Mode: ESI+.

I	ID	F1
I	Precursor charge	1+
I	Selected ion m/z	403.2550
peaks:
x=84.0449 y=11 "C4H6NO+"
x=84.0813 y=7 "C5H10N+"
x=86.0969 y=100 "C5H12N+"
x=104.0709 y=7 "C4H10NO2+"
x=116.0708 y=14 "C5H10NO2+"
x=129.1023 y=8 "C6H13N2O+"
x=131.1179 y=9 "C6H15N2O+"
x=143.1178 y=8 "C7H15N2O+"
x=157.1335 y=15 "C8H17N2O+"
x=159.1126 y=8 "C7H15N2O2+"
x=173.1283 y=28 "C8H17N2O2+"
x=183.1127 y=13 "C9H15N2O2+"
x=185.1284 y=12 "C9H17N2O2+"
x=187.1076 y=7 "C8H15N2O3+"
x=201.1232 y=23 "C9H17N2O3+"
x=203.1389 y=23 "C9H19N2O3+"
x=219.1337 y=9 "C9H19N2O4+"
x=242.1496 y=8 "C11H20N3O3+"
Interpretation: Tentative composition C18H35N4O6+. Retention 188 s.

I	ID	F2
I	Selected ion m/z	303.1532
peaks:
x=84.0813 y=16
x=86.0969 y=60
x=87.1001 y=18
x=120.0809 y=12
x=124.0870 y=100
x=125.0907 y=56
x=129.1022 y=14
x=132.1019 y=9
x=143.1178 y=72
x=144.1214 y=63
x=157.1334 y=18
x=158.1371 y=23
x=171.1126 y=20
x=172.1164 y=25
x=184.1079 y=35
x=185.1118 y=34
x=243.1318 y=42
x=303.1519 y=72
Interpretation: Losses from the precursor: C2H4O2 to 243.1318. Low-mass fragments fit 171.1126 C8H15N2O2+, 157.1334 C8H17N2O+, 143.1178 C7H15N2O+, 132.1019 C6H14NO2+, 129.1022 C6H13N2O+, 124.0870 C6H10N3+, 120.0809 C8H10N+, 86.0969 C5H12N+, 84.0813 C5H10N+. Commonly read as 86.0969 (leucine or isoleucine immonium), 84.0813 (lysine or pipecolate immonium), though other structures fit. Retention 188 s.

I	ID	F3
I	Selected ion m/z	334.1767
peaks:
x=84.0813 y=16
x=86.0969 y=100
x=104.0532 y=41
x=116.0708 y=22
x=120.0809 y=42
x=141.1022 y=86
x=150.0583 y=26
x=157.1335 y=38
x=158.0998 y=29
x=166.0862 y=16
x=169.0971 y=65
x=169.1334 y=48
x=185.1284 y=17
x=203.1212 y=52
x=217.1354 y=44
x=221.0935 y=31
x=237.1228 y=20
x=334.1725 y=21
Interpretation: Low-mass fragments fit 169.1334 C9H17N2O+, 169.0971 C8H13N2O2+, 157.1335 C8H17N2O+, 141.1022 C7H13N2O+, 120.0809 C8H10N+, 116.0708 C5H10NO2+, 86.0969 C5H12N+, 84.0813 C5H10N+. Commonly read as 120.0809 (phenylalanine immonium), 86.0969 (leucine or isoleucine immonium), 84.0813 (lysine or pipecolate immonium), though other structures fit. Retention 190 s.

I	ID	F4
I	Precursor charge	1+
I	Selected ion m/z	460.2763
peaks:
x=84.0449 y=14 "C4H6NO+"
x=84.0813 y=15 "C5H10N+"
x=86.0970 y=100 "C5H12N+"
x=101.0713 y=10 "C4H9N2O+"
x=129.1023 y=36 "C6H13N2O+"
x=143.1179 y=11 "C7H15N2O+"
x=144.0655 y=10 "C6H10NO3+"
x=147.0764 y=12 "C5H11N2O3+"
x=157.0971 y=13 "C7H13N2O2+"
x=161.0920 y=12 "C6H13N2O3+"
x=171.1127 y=9 "C8H15N2O2+"
x=173.1284 y=16 "C8H17N2O2+"
x=187.1440 y=34 "C9H19N2O2+"
x=201.1233 y=13 "C9H17N2O3+"
x=215.1389 y=18 "C10H19N2O3+"
x=230.1133 y=12 "C9H16N3O4+"
x=240.1340 y=21 "C11H18N3O3+"
x=258.1447 y=15 "C11H20N3O4+"
Interpretation: Ion C20H38N5O7+, likely [M+H]+ of C20H37N5O7; structure open. Retention 190 s.

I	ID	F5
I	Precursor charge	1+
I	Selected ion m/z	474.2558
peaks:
x=84.0449 y=13 "C4H6NO+"
x=84.0813 y=15 "C5H10N+"
x=86.0969 y=100 "C5H12N+"
x=102.0553 y=15 "C4H8NO2+"
x=104.0709 y=10 "C4H10NO2+"
x=116.0708 y=18 "C5H10NO2+"
x=129.1023 y=29 "C6H13N2O+"
x=143.1179 y=13 "C7H15N2O+"
x=144.0655 y=12 "C6H10NO3+"
x=147.0763 y=12 "C5H11N2O3+"
x=161.0920 y=15 "C6H13N2O3+"
x=171.1127 y=22 "C8H15N2O2+"
x=173.0921 y=11 "C7H13N2O3+"
x=173.1283 y=11 "C8H17N2O2+"
x=185.1284 y=13 "C9H17N2O2+"
x=201.0870 y=11 "C8H13N2O4+"
x=201.1232 y=14 "C9H17N2O3+"
x=228.1341 y=10 "C10H18N3O3+"
Interpretation: Tentative composition C20H36N5O8+. This spectrum alone may not be enough to confirm it. Retention 191 s.

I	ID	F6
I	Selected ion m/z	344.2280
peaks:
x=84.0450 y=7
x=84.0813 y=12
x=86.0970 y=41
x=89.0602 y=100 "C4H9O2+"
x=102.0553 y=5
x=116.0708 y=8
x=129.1023 y=10
x=130.0863 y=39
x=133.0859 y=74 "C6H13O3+"
x=134.0812 y=8
x=144.0655 y=6
x=177.1121 y=16 "C8H17O4+"
x=183.1491 y=12
x=211.1440 y=10
x=213.1233 y=7
x=231.1338 y=45
x=257.1494 y=5
x=327.2012 y=32 "C14H31O8+"
Interpretation: Tentative composition C14H34NO8+. Retention 193 s.

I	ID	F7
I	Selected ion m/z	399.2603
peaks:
x=84.0449 y=4
x=84.0813 y=7 "C5H10N+"
x=86.0969 y=47 "C5H12N+"
x=110.0716 y=5 "C5H8N3+"
x=116.0708 y=54 "C5H10NO2+"
x=129.1023 y=7 "C6H13N2O+"
x=169.1335 y=15 "C9H17N2O+"
x=173.0920 y=8 "C7H13N2O3+"
x=183.1492 y=10 "C10H19N2O+"
x=185.1648 y=42 "C10H21N2O+"
x=187.1076 y=100 "C8H15N2O3+"
x=197.1283 y=12 "C10H17N2O2+"
x=211.1440 y=10 "C11H19N2O2+"
x=213.1596 y=35 "C11H21N2O2+"
x=229.1545 y=5 "C11H21N2O3+"
x=284.1966 y=10 "C14H26N3O3+"
x=286.1758 y=8 "C13H24N3O4+"
x=399.2612 y=7 "precursor"
Interpretation: Tentatively CCC(C)C(N)C(=O)NC(C)C(=O)NC(C(=O)N1CCCC1C(=O)O)C(C)C or a related isomer (C19H34N4O5, [M+H]+). Retention 194 s.

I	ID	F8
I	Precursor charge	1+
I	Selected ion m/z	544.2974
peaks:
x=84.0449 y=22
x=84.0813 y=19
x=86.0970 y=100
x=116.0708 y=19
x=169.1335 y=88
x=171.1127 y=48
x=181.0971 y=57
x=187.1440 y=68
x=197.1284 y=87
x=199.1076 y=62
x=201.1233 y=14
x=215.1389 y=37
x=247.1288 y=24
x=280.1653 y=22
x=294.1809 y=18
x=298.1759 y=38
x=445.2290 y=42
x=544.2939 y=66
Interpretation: Low-mass fragments fit 171.1127 C8H15N2O2+, 169.1335 C9H17N2O+, 116.0708 C5H10NO2+, 86.0970 C5H12N+, 84.0813 C5H10N+, 84.0449 C4H6NO+. Commonly read as 86.0970 (leucine or isoleucine immonium), 84.0813 (lysine or pipecolate immonium), 84.0449 (glutamate or glutamine fragment), though other structures fit. Formula candidates: C24H42N5O9+, score 0.15. Retention 196 s.

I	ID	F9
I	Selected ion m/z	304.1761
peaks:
x=83.0609 y=5
x=84.0813 y=17
x=86.0606 y=5
x=86.0969 y=72
x=110.0715 y=7
x=113.0712 y=8
x=118.0865 y=8
x=120.0809 y=36
x=129.1023 y=17
x=131.0815 y=36
x=143.1179 y=4
x=146.1175 y=100
x=159.0763 y=19
x=159.0913 y=8
x=173.1284 y=8
x=188.0705 y=6 "C11H10NO2+"
x=203.1389 y=5
x=233.1492 y=12
Interpretation: Tentative composition C14H26NO6+. This scan alone may not settle the call. Retention 197 s.

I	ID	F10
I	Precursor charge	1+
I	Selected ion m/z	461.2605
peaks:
x=84.0449 y=13 "C4H6NO+"
x=84.0813 y=8 "C5H10N+"
x=86.0969 y=100 "C5H12N+"
x=116.0708 y=25 "C5H10NO2+"
x=129.1023 y=9 "C6H13N2O+"
x=176.0917 y=14 "C7H14NO4+"
x=187.1078 y=10 "C8H15N2O3+"
x=187.1439 y=15 "C9H19N2O2+"
x=197.1284 y=16 "C10H17N2O2+"
x=201.1233 y=14 "C9H17N2O3+"
x=205.1181 y=11 "C8H17N2O4+"
x=215.1389 y=18 "C10H19N2O3+"
x=217.1177 y=8 "C9H17N2O4+"
x=229.1193 y=7 "C10H17N2O4+"
x=229.1547 y=23 "C11H21N2O3+"
x=243.1335 y=8 "C11H19N2O4+"
x=247.1289 y=14 "C10H19N2O5+"
x=257.1493 y=12 "C12H21N2O4+"
Interpretation: Tentative composition C20H37N4O8+. Retention 198 s.

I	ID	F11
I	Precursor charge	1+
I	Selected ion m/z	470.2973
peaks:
x=84.0813 y=12 "C5H10N+"
x=86.0969 y=35 "C5H12N+"
x=116.0708 y=8 "C5H10NO2+"
x=129.1023 y=11 "C6H13N2O+"
x=141.1022 y=61 "C7H13N2O+"
x=144.0654 y=7 "C6H10NO3+"
x=147.0763 y=11 "C5H11N2O3+"
x=157.1335 y=10 "C8H17N2O+"
x=161.0920 y=14 "C6H13N2O3+"
x=169.0970 y=89 "C8H13N2O2+"
x=169.1333 y=7 "C9H17N2O+"
x=183.1491 y=7 "C10H19N2O+"
x=185.1285 y=6 "C9H17N2O2+"
x=187.1076 y=15 "C8H15N2O3+"
x=189.1232 y=12 "C8H17N2O3+"
x=244.1290 y=22 "C10H18N3O4+"
x=258.1447 y=29 "C11H20N3O4+"
x=286.1759 y=100 "C13H24N3O4+"
Interpretation: Ion C22H40N5O6+, likely [M+H]+ of C22H39N5O6; structure open. Retention 201 s.

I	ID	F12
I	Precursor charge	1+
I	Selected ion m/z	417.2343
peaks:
x=84.0449 y=7 "C4H6NO+"
x=84.0813 y=6 "C5H10N+"
x=86.0969 y=100 "C5H12N+"
x=116.0708 y=13 "C5H10NO2+"
x=129.1023 y=11 "C6H13N2O+"
x=131.1179 y=7 "C6H15N2O+"
x=134.0812 y=15 "C5H12NO3+"
x=143.1178 y=9 "C7H15N2O+"
x=144.0655 y=8 "C6H10NO3+"
x=157.1335 y=21 "C8H17N2O+"
x=171.1127 y=6 "C8H15N2O2+"
x=173.0920 y=7 "C7H13N2O3+"
x=176.0917 y=7 "C7H14NO4+"
x=185.1284 y=28 "C9H17N2O2+"
x=215.1387 y=9 "C10H19N2O3+"
x=233.1128 y=7 "C9H17N2O5+"
x=233.1492 y=9 "C10H21N2O4+"
x=242.1497 y=7 "C11H20N3O3+"
Interpretation: Ion C18H33N4O7+, likely [M+H]+ of C18H32N4O7; structure open. Retention 203 s.

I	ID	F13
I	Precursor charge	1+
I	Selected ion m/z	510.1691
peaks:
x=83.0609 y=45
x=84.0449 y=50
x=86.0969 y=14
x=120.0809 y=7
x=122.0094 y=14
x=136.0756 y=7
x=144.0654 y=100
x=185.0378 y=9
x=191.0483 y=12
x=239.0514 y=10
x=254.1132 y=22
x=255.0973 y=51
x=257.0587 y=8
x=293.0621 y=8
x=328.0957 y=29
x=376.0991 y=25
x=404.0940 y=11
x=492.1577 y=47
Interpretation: Low-mass fragments fit 144.0654 C6H10NO3+, 136.0756 C8H10NO+, 120.0809 C8H10N+, 86.0969 C5H12N+, 84.0449 C4H6NO+, 83.0609 C4H7N2+. Commonly read as 84.0449 (glutamate or glutamine fragment), though other structures fit. Formula candidates: C18H32N5O8S2+, score 0.13. Retention 203 s.

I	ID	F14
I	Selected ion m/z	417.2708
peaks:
x=84.0449 y=7 "C4H6NO+"
x=84.0813 y=7 "C5H10N+"
x=86.0969 y=100 "C5H12N+"
x=116.0708 y=14 "C5H10NO2+"
x=129.1023 y=12 "C6H13N2O+"
x=131.1179 y=6 "C6H15N2O+"
x=134.0811 y=12 "C5H12NO3+"
x=143.1178 y=9 "C7H15N2O+"
x=144.0654 y=8 "C6H10NO3+"
x=157.1334 y=20 "C8H17N2O+"
x=171.1126 y=6 "C8H15N2O2+"
x=173.0920 y=8 "C7H13N2O3+"
x=176.0916 y=7 "C7H14NO4+"
x=185.1283 y=23 "C9H17N2O2+"
x=199.1803 y=7 "C11H23N2O+"
x=215.1387 y=10 "C10H19N2O3+"
x=233.1129 y=9 "C9H17N2O5+"
x=233.1493 y=7 "C10H21N2O4+"
Interpretation: Tentative composition C19H37N4O6+. Another ion of the same compound would help confirm this. Retention 203 s.

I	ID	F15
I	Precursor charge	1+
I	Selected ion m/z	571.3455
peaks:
x=86.0970 y=29 "C5H12N+"
x=116.0709 y=41 "C5H10NO2+"
x=129.1024 y=15 "C6H13N2O+"
x=130.0863 y=10 "C6H12NO2+"
x=169.0971 y=12 "C8H13N2O2+"
x=171.1491 y=100 "C9H19N2O+"
x=176.0916 y=11 "C7H14NO4+"
x=199.1441 y=92 "C10H19N2O2+"
x=240.1341 y=61 "C11H18N3O3+"
x=258.1450 y=13 "C11H20N3O4+"
x=268.1653 y=20 "C13H22N3O3+"
x=270.1810 y=20 "C13H24N3O3+"
x=273.1442 y=23 "C12H21N2O5+"
x=339.2026 y=74
x=357.2130 y=30 "C16H29N4O5+"
x=367.2342 y=23 "C18H31N4O4+"
x=438.2709 y=41 "C21H36N5O5+"
x=456.2818 y=13 "C21H38N5O6+"
Interpretation: Ion C26H47N6O8+, likely [M+H]+ of C26H46N6O8; structure open. Retention 207 s.

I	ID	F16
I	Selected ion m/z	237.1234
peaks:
x=84.0813 y=12 "C5H10N+"
x=86.0969 y=24 "C5H12N+"
x=120.0809 y=100 "C8H10N+"
x=121.0649 y=3
x=129.1023 y=23 "C6H13N2O+"
x=163.0753 y=3
x=177.1022 y=27 "C10H13N2O+"
x=180.1018 y=48 "C10H14NO2+"
x=237.1244 y=3 "precursor"
Interpretation: [M+H]+ of C12H16N2O3; probably methyl (2S)-2-[(2-aminoacetyl)amino]-3-phenylpropanoate, COC(=O)C(Cc1ccccc1)NC(=O)CN or a near isomer. Likely class: Carboxylic acids and derivatives. Retention 208 s.
Possible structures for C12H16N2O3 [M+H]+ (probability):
- 0.74 methyl (2S)-2-[(2-aminoacetyl)amino]-3-phenylpropanoate, COC(=O)C(Cc1ccccc1)NC(=O)CN
- 0.26 none of these

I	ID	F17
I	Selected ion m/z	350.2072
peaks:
x=84.0449 y=4
x=84.0813 y=5 "C5H10N+"
x=86.0970 y=56 "C5H12N+"
x=110.0715 y=2
x=116.0709 y=5 "C5H10NO2+"
x=120.0810 y=100 "C8H10N+"
x=129.1023 y=8 "C6H13N2O+"
x=136.0618 y=8
x=141.1019 y=3
x=203.1390 y=8 "C9H19N2O3+"
x=233.1647 y=58 "C14H21N2O+"
x=261.1596 y=14 "C15H21N2O2+"
Interpretation: Tentatively Phe-Ile-Ala, CCC(C)C(NC(=O)C(N)Cc1ccccc1)C(=O)NC(C)C(=O)O or a related isomer (C18H27N3O4, [M+H]+). Retention 211 s.
Possible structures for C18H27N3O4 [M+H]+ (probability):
- 0.06 Phe-Ile-Ala, CCC(C)C(NC(=O)C(N)Cc1ccccc1)C(=O)NC(C)C(=O)O
- 0.06 Leu-Phe-Ala, CC(C)CC(N)C(=O)NC(Cc1ccccc1)C(=O)NC(C)C(=O)O
- 0.04 Ile-Phe-Ala, CCC(C)C(N)C(=O)NC(Cc1ccccc1)C(=O)NC(C)C(=O)O
- 0.03 Phe-Ala-Ile, CCC(C)C(NC(=O)C(C)NC(=O)C(N)Cc1ccccc1)C(=O)O
- 0.81 none of these

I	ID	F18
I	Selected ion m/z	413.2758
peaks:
x=84.0813 y=5 "C5H10N+"
x=86.0969 y=100 "C5H12N+"
x=116.0708 y=12 "C5H10NO2+"
x=129.1023 y=5 "C6H13N2O+"
x=143.1178 y=7 "C7H15N2O+"
x=169.1334 y=7 "C9H17N2O+"
x=171.1127 y=7 "C8H15N2O2+"
x=171.1490 y=9 "C9H19N2O+"
x=185.1647 y=79 "C10H21N2O+"
x=187.1075 y=16 "C8H15N2O3+"
x=197.1284 y=7 "C10H17N2O2+"
x=199.1440 y=11 "C10H19N2O2+"
x=201.1232 y=48 "C9H17N2O3+"
x=213.1595 y=42 "C11H21N2O2+"
x=215.1389 y=5 "C10H19N2O3+"
x=284.1965 y=4
x=300.1915 y=5 "C14H26N3O4+"
x=413.2769 y=6 "precursor"
Interpretation: Ion C20H37N4O5+, likely [M+H]+ of C20H36N4O5; structure open. Retention 212 s.

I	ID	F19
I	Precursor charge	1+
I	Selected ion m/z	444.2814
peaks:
x=84.0449 y=11 "C4H6NO+"
x=84.0813 y=11 "C5H10N+"
x=86.0969 y=100 "C5H12N+"
x=101.0713 y=10 "C4H9N2O+"
x=116.0708 y=9 "C5H10NO2+"
x=129.1023 y=20 "C6H13N2O+"
x=132.1019 y=9 "C6H14NO2+"
x=143.1179 y=8 "C7H15N2O+"
x=157.1335 y=12 "C8H17N2O+"
x=171.1127 y=7 "C8H15N2O2+"
x=171.1490 y=11 "C9H19N2O+"
x=184.0603 y=10 "C8H10NO4+"
x=185.1283 y=12 "C9H17N2O2+"
x=186.1234 y=7 "C8H16N3O2+"
x=199.1804 y=15 "C11H23N2O+"
x=201.0868 y=13 "C8H13N2O4+"
x=218.1130 y=14 "C8H16N3O4+"
x=242.1496 y=18 "C11H20N3O3+"
Interpretation: Tentative composition C20H38N5O6+. Retention 213 s.

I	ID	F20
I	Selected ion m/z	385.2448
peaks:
x=84.0449 y=9 "C4H6NO+"
x=84.0813 y=13 "C5H10N+"
x=86.0970 y=46 "C5H12N+"
x=110.0716 y=6 "C5H8N3+"
x=116.0709 y=16 "C5H10NO2+"
x=127.0867 y=21 "C6H11N2O+"
x=129.1023 y=19 "C6H13N2O+"
x=130.0863 y=49 "C6H12NO2+"
x=155.0815 y=26 "C7H11N2O2+"
x=157.1335 y=19 "C8H17N2O+"
x=169.1335 y=7 "C9H17N2O+"
x=185.1284 y=16 "C9H17N2O2+"
x=201.1233 y=100 "C9H17N2O3+"
x=229.1546 y=30 "C11H21N2O3+"
x=254.1494 y=6 "C12H20N3O3+"
x=272.1603 y=8 "C12H22N3O4+"
x=286.1757 y=7 "C13H24N3O4+"
x=385.2443 y=8 "precursor"
Interpretation: Tentative composition C18H33N4O5+. Another ion of the same compound would help confirm this. Retention 214 s.

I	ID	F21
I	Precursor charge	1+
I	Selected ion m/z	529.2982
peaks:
x=84.0450 y=5 "C4H6NO+"
x=84.0813 y=7 "C5H10N+"
x=86.0970 y=24 "C5H12N+"
x=87.0558 y=19 "C3H7N2O+"
x=116.0709 y=5 "C5H10NO2+"
x=120.0810 y=5 "C8H10N+"
x=129.1024 y=10 "C6H13N2O+"
x=155.0814 y=6 "C7H11N2O2+"
x=159.1127 y=43 "C7H15N2O2+"
x=187.1077 y=18 "C8H15N2O3+"
x=212.1029 y=5 "C9H14N3O3+"
x=229.1546 y=100 "C11H21N2O3+"
x=267.1338 y=9 "C13H19N2O4+"
x=301.1504 y=9 "C12H21N4O5+"
x=309.1443 y=15 "C15H21N2O5+"
x=325.1869 y=5
x=326.1711 y=7 "C15H24N3O5+"
x=343.1975 y=16 "C15H27N4O5+"
Interpretation: Tentative composition C23H41N6O8+. Another ion of the same compound would help confirm this. Retention 214 s.

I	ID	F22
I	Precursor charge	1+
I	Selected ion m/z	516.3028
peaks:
x=84.0449 y=15 "C4H6NO+"
x=84.0813 y=20 "C5H10N+"
x=86.0969 y=100 "C5H12N+"
x=116.0708 y=25 "C5H10NO2+"
x=129.1023 y=28 "C6H13N2O+"
x=144.0655 y=18 "C6H10NO3+"
x=161.0920 y=22 "C6H13N2O3+"
x=183.1491 y=13 "C10H19N2O+"
x=185.1288 y=10 "C9H17N2O2+"
x=185.1647 y=49 "C10H21N2O+"
x=211.1438 y=14 "C11H19N2O2+"
x=213.1596 y=45 "C11H21N2O2+"
x=215.1387 y=11 "C10H19N2O3+"
x=229.1544 y=21 "C11H21N2O3+"
x=243.1335 y=11 "C11H19N2O4+"
x=257.1491 y=17 "C12H21N2O4+"
x=260.1602 y=15 "C11H22N3O4+"
x=304.1501 y=12 "C12H22N3O6+"
Interpretation: Ion C23H42N5O8+, likely [M+H]+ of C23H41N5O8; structure open. This scan alone may not settle the call. Retention 216 s.

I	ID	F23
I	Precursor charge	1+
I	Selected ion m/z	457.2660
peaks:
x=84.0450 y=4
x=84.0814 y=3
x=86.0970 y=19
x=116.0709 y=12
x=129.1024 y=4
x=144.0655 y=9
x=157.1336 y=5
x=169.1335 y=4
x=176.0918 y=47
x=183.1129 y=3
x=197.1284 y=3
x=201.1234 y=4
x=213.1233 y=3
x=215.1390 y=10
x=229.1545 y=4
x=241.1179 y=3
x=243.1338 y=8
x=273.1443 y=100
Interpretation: Low-mass fragments fit 144.0655 C6H10NO3+, 116.0709 C5H10NO2+, 86.0970 C5H12N+. Commonly read as 86.0970 (leucine or isoleucine immonium), though other structures fit. Retention 219 s.

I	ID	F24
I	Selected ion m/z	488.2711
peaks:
x=84.0449 y=23 "C4H6NO+"
x=84.0813 y=11 "C5H10N+"
x=86.0969 y=100 "C5H12N+"
x=101.0713 y=14 "C4H9N2O+"
x=102.0553 y=10 "C4H8NO2+"
x=116.0708 y=27 "C5H10NO2+"
x=129.1023 y=17 "C6H13N2O+"
x=141.0658 y=11 "C6H9N2O2+"
x=143.1179 y=10 "C7H15N2O+"
x=144.0654 y=14 "C6H10NO3+"
x=157.1335 y=41 "C8H17N2O+"
x=173.0920 y=14 "C7H13N2O3+"
x=176.0917 y=26 "C7H14NO4+"
x=185.1284 y=26 "C9H17N2O2+"
x=201.0869 y=16 "C8H13N2O4+"
x=201.1232 y=10 "C9H17N2O3+"
x=242.1496 y=15 "C11H20N3O3+"
x=286.1399 y=13 "C12H20N3O5+"
Interpretation: Ion C21H38N5O8+, likely [M+H]+ of C21H37N5O8; structure open. This scan alone may not settle the call. Retention 220 s.

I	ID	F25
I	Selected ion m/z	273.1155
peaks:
x=81.0340 y=100 "C5H5O+"
x=84.0813 y=3
x=86.0969 y=7
x=99.0445 y=2
x=113.0599 y=98 "C6H9O2+"
x=114.1279 y=5
x=129.1022 y=3
x=211.0963 y=68 "C11H15O4+"
Interpretation: Tentative composition C13H21O4S+. Another ion of the same compound would help confirm this. Retention 221 s.

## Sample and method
Source given for the study: environmental samples
Acquired on: Q Exactive
Material: seawater dissolved organic matter
Extract: PPL solid-phase extraction
Data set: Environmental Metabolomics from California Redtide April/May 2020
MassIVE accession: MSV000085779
